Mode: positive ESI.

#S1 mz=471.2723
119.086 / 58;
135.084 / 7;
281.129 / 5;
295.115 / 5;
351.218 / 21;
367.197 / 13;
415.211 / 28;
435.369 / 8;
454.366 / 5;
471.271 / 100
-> Neutral losses: C4H8 to 415.211. Peaks explained: 415.211 C24H31O6+, 119.086 C9H11+. Tentative composition C28H39O6+. (p = 0.59). Eluted at 1.6 min.
Candidates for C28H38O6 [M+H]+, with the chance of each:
CCCCOc1cc2oc3cc(O)c(CCC(C)C)c(O)c3c(=O)c2c(CCC(C)C)c1OC, p=10%
CCCCCCC(=O)c1c(O)cc(O)c2c1OC1=C(C(=O)C(C)(C)C(=O)C1(C)C)C2CC(C)C, p=5%
none of these, p=85%

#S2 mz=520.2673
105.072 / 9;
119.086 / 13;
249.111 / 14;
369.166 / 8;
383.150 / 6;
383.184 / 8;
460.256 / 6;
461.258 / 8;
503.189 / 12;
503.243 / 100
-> Neutral losses: NH3 to 503.243. Fragment formulas: 503.243 C31H35O6+, 249.111 C14H17O4+. Tentative composition C31H38NO6+. (p = 0.58). Eluted at 1.6 min.

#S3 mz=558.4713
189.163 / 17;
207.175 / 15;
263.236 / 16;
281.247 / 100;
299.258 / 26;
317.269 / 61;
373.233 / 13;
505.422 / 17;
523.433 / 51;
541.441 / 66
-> Neutral losses: H2O + NH3 to 523.433. Fragments: 523.433 C32H59O5+, 317.269 C18H37O4+, 299.258 C18H35O3+, 281.247 C18H33O2+. Tentative composition C32H64NO6+. (p = 0.89). Eluted at 1.6 min.

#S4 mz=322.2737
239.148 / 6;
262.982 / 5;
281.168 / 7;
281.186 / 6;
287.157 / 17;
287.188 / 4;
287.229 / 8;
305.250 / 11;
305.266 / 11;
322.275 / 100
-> Tentative composition C20H36NO2+. Eluted at 1.6 min.

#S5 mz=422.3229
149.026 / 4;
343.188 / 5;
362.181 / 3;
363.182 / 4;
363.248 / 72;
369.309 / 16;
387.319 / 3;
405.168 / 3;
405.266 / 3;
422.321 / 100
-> Tentatively the lipid CAR 16:0 (C23H45NO4, [M+Na]+). This scan alone may not settle the call. (p = 0.57). Eluted at 1.6 min.

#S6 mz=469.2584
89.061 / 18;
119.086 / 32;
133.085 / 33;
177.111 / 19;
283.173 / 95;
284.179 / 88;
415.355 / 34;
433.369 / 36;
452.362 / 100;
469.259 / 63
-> Fragments with one fitting formula: 119.086 C9H11+, 89.061 C4H9O2+. Often a marker: 89.061 (polyethylene glycol unit); isomers are possible. Eluted at 1.7 min.

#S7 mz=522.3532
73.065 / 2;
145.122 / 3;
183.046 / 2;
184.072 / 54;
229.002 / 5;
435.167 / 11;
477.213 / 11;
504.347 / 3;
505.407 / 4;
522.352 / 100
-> Assigned ions: 504.347 C26H51NO6P+, 184.072 C5H15NO4P+, 145.122 C8H17O2+. Tentative composition C26H53NO7P+. Class: Glycerophospholipids. (p = 0.88). Eluted at 1.7 min.

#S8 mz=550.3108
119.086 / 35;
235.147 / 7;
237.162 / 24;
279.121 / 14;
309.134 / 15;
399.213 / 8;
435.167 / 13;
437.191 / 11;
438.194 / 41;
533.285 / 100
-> Neutral losses: NH3 to 533.285. Fragments with one fitting formula: 119.086 C9H11+. Ranked ion formulas (unconfirmed): C28H44N3O8+ 0.21. Eluted at 1.7 min.

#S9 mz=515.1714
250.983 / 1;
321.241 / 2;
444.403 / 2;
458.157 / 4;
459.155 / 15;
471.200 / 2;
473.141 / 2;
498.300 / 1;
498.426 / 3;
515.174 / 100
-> Tentative composition C22H38KO7P2+. This ion alone may not settle the call. Eluted at 1.7 min.

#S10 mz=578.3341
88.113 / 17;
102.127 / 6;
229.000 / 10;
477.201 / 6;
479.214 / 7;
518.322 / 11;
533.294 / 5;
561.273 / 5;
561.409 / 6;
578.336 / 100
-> Fragments with one fitting formula: 102.127 C6H16N+, 88.113 C5H14N+. Eluted at 1.7 min.

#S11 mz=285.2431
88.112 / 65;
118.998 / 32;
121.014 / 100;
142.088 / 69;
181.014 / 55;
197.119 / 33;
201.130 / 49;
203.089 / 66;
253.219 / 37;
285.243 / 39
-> Neutral losses: CH4O to 253.219. Eluted at 1.7 min.

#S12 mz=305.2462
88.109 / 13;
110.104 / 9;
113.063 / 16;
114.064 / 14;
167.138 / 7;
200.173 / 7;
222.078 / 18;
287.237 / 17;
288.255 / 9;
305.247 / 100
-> Neutral losses: H2O to 287.237. Ion C20H33O2+, likely [M+H]+ of C20H32O2; structure open. Eluted at 1.8 min.

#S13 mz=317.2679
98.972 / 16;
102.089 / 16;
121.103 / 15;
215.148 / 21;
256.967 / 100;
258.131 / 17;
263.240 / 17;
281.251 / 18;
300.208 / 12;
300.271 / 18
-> Tentative composition C18H37O4+. This scan alone may not settle the call. Eluted at 1.8 min.

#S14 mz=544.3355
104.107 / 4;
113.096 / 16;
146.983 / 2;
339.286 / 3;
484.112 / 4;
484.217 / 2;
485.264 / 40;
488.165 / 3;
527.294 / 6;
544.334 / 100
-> Neutral losses: C3H9N to 485.264. Ranked ion formulas (unconfirmed): C26H52NNaO7P+ 0.77. The first would be C26H52NO7P as [M+Na]+. Assuming C26H52NNaO7P+: fragment formulas: 485.264 C23H43NaO7P+, 113.096 C7H13O+. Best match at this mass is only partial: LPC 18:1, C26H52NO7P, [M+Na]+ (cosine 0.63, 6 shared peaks). Eluted at 1.8 min.

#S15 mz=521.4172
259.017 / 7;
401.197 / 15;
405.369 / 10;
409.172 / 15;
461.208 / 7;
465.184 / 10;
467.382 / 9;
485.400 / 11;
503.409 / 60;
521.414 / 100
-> Neutral losses: H2O to 503.409, 2 H2O to 485.400. Ranked ion formulas (unconfirmed): C30H58NaO5+ 0.09. Eluted at 1.8 min.

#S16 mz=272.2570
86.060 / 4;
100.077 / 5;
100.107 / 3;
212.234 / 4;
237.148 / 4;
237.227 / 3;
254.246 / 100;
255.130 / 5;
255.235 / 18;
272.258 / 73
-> Tentative composition C16H34NO2+. This scan alone may not settle the call. Eluted at 1.9 min.

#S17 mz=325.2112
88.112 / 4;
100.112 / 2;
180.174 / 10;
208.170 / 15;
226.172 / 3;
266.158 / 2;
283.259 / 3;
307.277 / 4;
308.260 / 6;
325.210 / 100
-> Fragments with one fitting formula: 100.112 C6H14N+, 88.112 C5H14N+. Eluted at 1.9 min.

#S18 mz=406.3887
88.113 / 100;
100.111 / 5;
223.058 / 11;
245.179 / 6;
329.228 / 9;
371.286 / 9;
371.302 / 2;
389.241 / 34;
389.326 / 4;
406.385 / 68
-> Fragments with one fitting formula: 100.111 C6H14N+, 88.113 C5H14N+. Eluted at 1.9 min.

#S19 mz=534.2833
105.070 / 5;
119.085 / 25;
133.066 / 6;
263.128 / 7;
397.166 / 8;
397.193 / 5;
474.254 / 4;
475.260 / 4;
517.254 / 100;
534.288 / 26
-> Fragments with one fitting formula: 119.085 C9H11+, 105.070 C8H9+. Ranked ion formulas (unconfirmed): C24H44N3O8S+ 0.30. Eluted at 1.9 min.

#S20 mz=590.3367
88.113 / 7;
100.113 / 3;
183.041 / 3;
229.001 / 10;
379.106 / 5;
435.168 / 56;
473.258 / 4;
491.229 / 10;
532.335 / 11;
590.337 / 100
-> Fragments with one fitting formula: 100.113 C6H14N+, 88.113 C5H14N+. Eluted at 1.9 min.

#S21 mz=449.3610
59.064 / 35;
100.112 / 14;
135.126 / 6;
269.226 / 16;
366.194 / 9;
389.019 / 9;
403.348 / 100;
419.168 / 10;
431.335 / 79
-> Tentative composition C28H49O4+. This scan alone may not settle the call. Eluted at 2.0 min.

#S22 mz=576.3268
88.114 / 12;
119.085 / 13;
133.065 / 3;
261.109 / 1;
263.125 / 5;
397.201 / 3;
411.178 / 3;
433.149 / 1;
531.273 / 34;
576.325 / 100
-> Neutral losses: C2H7N to 531.273. Fragments with one fitting formula: 119.085 C9H11+. Eluted at 2.0 min.

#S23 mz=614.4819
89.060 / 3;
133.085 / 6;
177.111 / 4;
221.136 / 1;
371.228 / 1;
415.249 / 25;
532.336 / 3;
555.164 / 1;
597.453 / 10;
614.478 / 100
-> Fragment formulas: 597.453 C31H65O10+, 177.111 C8H17O4+, 133.085 C6H13O3+. Ion C31H68NO10+, likely [M+NH4]+ of C31H64O10; structure open. Eluted at 2.0 min.

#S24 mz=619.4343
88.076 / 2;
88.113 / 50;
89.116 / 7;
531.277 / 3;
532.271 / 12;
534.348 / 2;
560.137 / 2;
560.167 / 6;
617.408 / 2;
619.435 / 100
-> The ion is C31H64NaO10+. This ion alone may not settle the call. Eluted at 2.0 min.

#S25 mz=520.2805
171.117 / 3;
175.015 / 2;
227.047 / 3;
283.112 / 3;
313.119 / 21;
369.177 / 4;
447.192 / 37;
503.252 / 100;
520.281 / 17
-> Ranked ion formulas (unconfirmed): C30H38N3O5+ 0.26; C25H43N3NaO5S+ 0.11. Eluted at 2.0 min.

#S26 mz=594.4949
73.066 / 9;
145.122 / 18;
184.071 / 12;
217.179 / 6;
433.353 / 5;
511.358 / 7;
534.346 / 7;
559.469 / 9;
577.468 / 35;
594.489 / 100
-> Neutral losses: NH3 to 577.468. Fragments with one fitting formula: 73.066 C4H9O+. Eluted at 2.0 min.

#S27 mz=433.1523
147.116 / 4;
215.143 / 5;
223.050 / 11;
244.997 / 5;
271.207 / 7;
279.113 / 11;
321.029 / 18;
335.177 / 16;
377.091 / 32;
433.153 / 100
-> Neutral losses: C4H8 to 377.091, H3PO4 to 335.177. Ranked ion formulas (unconfirmed): C21H26N2O6P+ 0.08. Eluted at 2.0 min.

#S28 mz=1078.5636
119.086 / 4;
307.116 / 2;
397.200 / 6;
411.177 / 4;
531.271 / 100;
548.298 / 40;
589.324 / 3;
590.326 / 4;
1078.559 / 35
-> Tentative composition C66H80NO12+. This ion alone may not settle the call. Some main peaks are unassigned, so the spectrum may be mixed. Eluted at 2.1 min.

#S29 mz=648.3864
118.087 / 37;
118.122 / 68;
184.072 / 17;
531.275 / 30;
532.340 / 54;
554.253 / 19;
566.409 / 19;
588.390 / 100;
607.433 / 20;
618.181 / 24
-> Fragments with one fitting formula: 118.122 C6H16NO+, 118.087 C5H12NO2+. Eluted at 2.1 min.

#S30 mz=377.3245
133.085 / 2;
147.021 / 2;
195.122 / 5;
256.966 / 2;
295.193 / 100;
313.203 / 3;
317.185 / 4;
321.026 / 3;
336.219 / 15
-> The ion is C21H45O5+. This ion alone may not settle the call. Eluted at 2.2 min.

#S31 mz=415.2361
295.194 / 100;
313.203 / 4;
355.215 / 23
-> Neutral losses: C2H4O2 to 355.215. Ranked ion formulas (unconfirmed): C27H31N2O2+ 0.40. Eluted at 2.2 min.

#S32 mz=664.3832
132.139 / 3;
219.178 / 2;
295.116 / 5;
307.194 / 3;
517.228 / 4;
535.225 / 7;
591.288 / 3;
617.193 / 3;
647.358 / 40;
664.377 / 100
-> Neutral losses: NH3 to 647.358. Fragments with one fitting formula: 132.139 C7H18NO+. Eluted at 2.2 min.

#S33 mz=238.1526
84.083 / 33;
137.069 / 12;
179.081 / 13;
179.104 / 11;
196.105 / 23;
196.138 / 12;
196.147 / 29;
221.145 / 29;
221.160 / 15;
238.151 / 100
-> No confident match or formula. Eluted at 2.3 min.

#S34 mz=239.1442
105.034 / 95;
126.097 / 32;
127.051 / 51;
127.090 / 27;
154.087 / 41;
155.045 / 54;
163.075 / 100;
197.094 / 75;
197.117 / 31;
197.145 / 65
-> Not annotated. Eluted at 2.3 min.

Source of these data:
Organism: Homo sapiens
Clinical group: control (non-SIDS death)
Material: postmortem serum
Method: positive mode
Dataset: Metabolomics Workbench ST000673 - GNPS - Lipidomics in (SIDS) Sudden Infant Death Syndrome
